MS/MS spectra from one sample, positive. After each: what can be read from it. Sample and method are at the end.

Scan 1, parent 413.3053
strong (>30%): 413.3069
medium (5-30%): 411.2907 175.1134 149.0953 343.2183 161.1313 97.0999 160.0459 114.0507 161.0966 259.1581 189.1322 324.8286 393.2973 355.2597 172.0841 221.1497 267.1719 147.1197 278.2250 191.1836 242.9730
Ion formula probably C27H41O3+. This scan alone may not settle the call. tR 529 s.

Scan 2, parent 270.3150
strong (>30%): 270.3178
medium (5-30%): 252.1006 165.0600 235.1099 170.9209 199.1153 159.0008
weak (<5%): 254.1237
Ion formula probably C18H40N+. tR 516 s.

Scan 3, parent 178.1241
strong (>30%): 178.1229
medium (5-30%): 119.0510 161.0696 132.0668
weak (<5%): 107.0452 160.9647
Composition C11H16NO+; not identified further. This scan alone may not settle the call. tR 517 s.

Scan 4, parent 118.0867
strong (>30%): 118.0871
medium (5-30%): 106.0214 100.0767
Ion formula probably C5H12NO2+. tR 520 s.

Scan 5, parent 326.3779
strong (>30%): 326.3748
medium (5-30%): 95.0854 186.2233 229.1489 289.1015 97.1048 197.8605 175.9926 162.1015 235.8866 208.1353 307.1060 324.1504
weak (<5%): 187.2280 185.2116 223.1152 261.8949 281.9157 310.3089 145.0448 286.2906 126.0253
Ion formula probably C22H48N+. tR 528 s.

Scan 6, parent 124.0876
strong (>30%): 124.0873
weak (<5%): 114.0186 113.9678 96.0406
Ion formula probably C6H10N3+. This scan alone may not settle the call. tR 532 s.

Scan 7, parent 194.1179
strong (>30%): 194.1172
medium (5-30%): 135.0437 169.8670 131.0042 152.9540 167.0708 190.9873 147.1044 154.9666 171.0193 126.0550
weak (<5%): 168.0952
Ion formula probably C11H16NO2+. tR 517 s.

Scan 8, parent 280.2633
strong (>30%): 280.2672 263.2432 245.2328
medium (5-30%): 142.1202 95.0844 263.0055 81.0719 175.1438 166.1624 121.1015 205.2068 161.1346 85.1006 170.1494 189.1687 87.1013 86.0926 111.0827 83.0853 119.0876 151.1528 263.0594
Ion formula probably C18H34NO+. Much of the strong signal is not assigned to this ion. tR 527 s.

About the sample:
Species: Mus musculus
Instrument: maXis
Preparation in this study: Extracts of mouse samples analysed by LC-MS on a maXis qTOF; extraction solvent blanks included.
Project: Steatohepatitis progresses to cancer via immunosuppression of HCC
